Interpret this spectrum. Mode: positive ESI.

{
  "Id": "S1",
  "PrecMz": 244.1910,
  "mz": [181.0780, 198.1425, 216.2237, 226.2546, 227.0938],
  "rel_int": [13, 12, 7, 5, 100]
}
The ion is C13H26NO3+. This scan alone may not settle the call. Some main peaks are unassigned, so the spectrum may be mixed. It comes off at 27.9 min.

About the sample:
Organism or sample type: Homo sapiens
Instrument: LTQ Orbitrap Velos
Time: 18 hours
Material: Calu-3 2B4 cells
Treatment: MERS-CoV delta16 mutant infection
Method: lipidomics, positive mode
Dataset: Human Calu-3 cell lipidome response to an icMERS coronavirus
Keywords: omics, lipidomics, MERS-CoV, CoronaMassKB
